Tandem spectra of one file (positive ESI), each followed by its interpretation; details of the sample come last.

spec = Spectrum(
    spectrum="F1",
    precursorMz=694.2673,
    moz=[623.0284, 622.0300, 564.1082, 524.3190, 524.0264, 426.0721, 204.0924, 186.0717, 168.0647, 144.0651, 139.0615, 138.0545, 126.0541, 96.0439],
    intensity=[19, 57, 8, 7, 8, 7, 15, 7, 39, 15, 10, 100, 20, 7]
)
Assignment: Fragments with one fitting formula: 144.0651 C6H10NO3+, 139.0615 C5H7N4O+, 138.0545 C7H8NO2+, 96.0439 C5H6NO+. RT 2.0 min.

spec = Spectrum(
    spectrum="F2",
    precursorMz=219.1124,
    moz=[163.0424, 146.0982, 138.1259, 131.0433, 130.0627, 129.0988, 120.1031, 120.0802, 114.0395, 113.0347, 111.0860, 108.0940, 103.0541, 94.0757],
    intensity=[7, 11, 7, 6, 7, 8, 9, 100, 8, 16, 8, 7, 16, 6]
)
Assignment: Likely formula C12H14N2O2 ([M+H]+, ion C12H15N2O2+). Confidence 0.86. RT 2.4 min.
Fragment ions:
- m/z 103.0541 C8H7+ (C4H8N2O2 lost)
- m/z 113.0347 C4H5N2O2+ (C8H10 lost)
- m/z 120.0802 C8H10N+ (C4H5NO2 lost)

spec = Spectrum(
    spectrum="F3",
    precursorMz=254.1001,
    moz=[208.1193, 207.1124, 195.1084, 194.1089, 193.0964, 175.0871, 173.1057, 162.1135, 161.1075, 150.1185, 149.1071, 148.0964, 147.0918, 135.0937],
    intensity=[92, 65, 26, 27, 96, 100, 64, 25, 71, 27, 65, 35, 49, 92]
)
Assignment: Fragments with one fitting formula: 161.1075 C10H13N2+, 149.1071 C9H13N2+, 148.0964 C6H14NO3+, 147.0918 C9H11N2+. RT 2.4 min.

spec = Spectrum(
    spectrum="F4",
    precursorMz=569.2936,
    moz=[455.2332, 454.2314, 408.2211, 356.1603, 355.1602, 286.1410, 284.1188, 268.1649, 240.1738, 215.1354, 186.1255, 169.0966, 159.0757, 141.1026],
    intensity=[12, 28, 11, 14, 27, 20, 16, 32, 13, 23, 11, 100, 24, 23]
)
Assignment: Fragments with one fitting formula: 159.0757 C6H11N2O3+, 141.1026 C7H13N2O+. RT 2.7 min.

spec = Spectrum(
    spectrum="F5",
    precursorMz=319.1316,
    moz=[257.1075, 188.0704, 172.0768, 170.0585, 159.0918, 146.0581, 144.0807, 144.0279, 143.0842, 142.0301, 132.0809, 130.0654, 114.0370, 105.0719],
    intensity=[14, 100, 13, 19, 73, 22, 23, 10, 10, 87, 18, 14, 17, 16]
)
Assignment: Fragments with one fitting formula: 159.0918 C10H11N2+, 144.0807 C10H10N+, 132.0809 C9H10N+, 130.0654 C9H8N+. Commonly read as 159.0918 (tryptophan immonium), though other structures fit. RT 3.1 min.

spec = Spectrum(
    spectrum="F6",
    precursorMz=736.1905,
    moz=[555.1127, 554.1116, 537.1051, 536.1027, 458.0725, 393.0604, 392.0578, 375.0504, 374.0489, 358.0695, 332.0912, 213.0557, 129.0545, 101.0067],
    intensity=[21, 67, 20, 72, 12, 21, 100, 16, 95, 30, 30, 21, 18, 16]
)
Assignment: Fragments with one fitting formula: 129.0545 C6H9O3+. RT 3.5 min.

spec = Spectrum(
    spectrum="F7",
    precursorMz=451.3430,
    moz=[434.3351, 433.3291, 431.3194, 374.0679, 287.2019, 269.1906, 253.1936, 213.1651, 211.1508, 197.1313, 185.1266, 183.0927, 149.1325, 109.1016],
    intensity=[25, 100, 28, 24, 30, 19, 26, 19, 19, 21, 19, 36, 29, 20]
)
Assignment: Fragments with one fitting formula: 149.1325 C11H17+, 109.1016 C8H13+. RT 3.6 min.

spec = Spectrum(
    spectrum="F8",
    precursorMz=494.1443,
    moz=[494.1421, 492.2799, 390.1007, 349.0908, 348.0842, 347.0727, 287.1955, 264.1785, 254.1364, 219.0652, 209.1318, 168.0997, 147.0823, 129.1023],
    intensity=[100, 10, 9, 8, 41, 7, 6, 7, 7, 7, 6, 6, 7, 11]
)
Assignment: Fragments with one fitting formula: 129.1023 C6H13N2O+. RT 3.7 min.

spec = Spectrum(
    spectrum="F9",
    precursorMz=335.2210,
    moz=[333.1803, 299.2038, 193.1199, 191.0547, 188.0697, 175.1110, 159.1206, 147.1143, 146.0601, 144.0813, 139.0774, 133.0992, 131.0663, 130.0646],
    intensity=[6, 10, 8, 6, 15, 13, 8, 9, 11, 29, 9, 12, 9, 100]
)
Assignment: Fragments with one fitting formula: 130.0646 C9H8N+. Commonly read as 130.0646 (indole methylene), though other structures fit. RT 3.7 min.

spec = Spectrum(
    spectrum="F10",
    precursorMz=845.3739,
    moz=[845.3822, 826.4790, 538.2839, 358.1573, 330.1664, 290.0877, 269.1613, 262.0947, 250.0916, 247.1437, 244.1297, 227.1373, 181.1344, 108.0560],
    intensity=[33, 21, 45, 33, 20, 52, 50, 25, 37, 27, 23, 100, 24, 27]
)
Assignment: Fragments with one fitting formula: 108.0560 C5H6N3+. RT 3.8 min.

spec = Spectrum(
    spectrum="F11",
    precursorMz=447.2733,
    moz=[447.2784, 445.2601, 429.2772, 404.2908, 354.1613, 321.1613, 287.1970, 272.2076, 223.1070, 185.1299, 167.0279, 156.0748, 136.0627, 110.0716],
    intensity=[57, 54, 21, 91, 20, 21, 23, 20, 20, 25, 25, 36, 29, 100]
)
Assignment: Fragments with one fitting formula: 110.0716 C5H8N3+. Commonly read as 110.0716 (histidine immonium), though other structures fit. RT 4.2 min.

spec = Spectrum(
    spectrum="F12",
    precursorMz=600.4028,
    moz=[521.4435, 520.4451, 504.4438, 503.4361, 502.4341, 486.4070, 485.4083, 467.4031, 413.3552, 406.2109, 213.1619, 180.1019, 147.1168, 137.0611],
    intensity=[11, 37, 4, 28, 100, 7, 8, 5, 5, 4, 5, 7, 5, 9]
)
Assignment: Losses from the precursor: SO3 to 520.4451. Fragments with one fitting formula: 147.1168 C11H15+. RT 4.3 min.

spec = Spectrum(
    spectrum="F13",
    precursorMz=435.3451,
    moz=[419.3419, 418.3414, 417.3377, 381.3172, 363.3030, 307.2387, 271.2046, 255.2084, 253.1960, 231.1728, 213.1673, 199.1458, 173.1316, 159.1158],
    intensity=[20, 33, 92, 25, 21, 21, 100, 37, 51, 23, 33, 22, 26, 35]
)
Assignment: Composition C27H47O4+; not identified further. Much of the strong signal is not assigned to this ion. RT 4.3 min.

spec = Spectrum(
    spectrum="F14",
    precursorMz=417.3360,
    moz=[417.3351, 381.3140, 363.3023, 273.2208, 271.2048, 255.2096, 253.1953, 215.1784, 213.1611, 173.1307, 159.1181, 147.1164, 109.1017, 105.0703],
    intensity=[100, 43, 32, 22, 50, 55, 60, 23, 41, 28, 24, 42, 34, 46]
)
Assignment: Composition C27H45O3+; not identified further. RT 4.4 min.

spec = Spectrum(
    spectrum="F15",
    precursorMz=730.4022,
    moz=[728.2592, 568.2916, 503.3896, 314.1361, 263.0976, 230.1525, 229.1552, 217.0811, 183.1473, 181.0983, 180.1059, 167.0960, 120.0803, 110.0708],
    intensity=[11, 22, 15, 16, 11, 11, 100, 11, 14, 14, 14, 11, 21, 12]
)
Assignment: Fragments with one fitting formula: 120.0803 C8H10N+, 110.0708 C5H8N3+. Commonly read as 120.0803 (phenylalanine immonium), though other structures fit. RT 4.5 min.

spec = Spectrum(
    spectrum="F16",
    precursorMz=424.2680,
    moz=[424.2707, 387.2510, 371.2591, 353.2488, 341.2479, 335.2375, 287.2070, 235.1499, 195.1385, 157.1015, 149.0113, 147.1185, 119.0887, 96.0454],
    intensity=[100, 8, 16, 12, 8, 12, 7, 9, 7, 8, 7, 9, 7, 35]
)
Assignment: Fragments with one fitting formula: 157.1015 C12H13+. RT 4.6 min.

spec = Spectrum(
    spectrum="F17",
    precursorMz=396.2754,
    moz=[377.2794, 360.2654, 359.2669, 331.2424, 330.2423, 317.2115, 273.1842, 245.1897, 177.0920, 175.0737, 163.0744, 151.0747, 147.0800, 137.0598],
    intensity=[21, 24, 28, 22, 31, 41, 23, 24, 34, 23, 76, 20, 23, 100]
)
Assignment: Fragments with one fitting formula: 137.0598 C8H9O2+. RT 4.7 min.

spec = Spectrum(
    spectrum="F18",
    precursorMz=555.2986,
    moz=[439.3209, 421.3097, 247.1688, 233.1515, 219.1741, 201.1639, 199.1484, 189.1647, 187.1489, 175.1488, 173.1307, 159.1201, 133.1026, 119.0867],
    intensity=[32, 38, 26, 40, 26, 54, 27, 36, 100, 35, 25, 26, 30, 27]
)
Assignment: Tentative composition C29H47O8S+. RT 4.9 min.

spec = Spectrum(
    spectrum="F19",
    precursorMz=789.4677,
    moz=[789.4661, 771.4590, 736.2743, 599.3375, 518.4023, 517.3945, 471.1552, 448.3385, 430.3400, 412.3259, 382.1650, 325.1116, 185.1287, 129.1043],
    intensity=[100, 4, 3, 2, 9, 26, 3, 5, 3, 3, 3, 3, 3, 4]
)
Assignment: Losses from the precursor: H2O to 771.4590. RT 5.1 min.

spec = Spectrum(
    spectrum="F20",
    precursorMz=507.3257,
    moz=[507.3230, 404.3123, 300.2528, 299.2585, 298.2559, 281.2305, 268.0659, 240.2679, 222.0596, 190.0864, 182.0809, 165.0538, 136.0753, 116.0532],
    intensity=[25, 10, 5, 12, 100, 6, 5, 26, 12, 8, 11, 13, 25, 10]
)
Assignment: Candidate ion formulas, none certain: C28H47N2O4S+ (75% of fragment height). Fragments with one fitting formula: 136.0753 C8H10NO+. Commonly read as 136.0753 (tyrosine immonium), though other structures fit. RT 7.9 min.

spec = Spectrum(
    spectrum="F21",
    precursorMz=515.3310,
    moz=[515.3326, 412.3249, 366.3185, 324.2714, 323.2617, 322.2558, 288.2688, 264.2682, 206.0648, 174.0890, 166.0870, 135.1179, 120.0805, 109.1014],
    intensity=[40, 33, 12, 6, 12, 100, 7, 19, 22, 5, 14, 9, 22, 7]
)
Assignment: Tentative composition C30H47N2O3S+. Class: Carboxylic acids and derivatives. Confidence 0.70. RT 8.4 min.
Fragment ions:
- m/z 109.1014 C8H13+
- m/z 120.0805 C8H10N+
- m/z 166.0870 C9H12NO2+
- m/z 264.2682 C18H34N+
- m/z 288.2688 C20H34N+
- m/z 322.2558 C20H36NS+ (C10H11NO3 lost)
- m/z 324.2714 C20H38NS+ (C10H9NO3 lost)
- m/z 515.3326 C30H47N2O3S+ precursor

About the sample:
Organism or sample type: Mus musculus
Mass spectrometer: impact
Method: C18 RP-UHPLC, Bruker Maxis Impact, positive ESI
Extract: methanol-water (1:1)
Material: caecum tissue
Health: healthy
Data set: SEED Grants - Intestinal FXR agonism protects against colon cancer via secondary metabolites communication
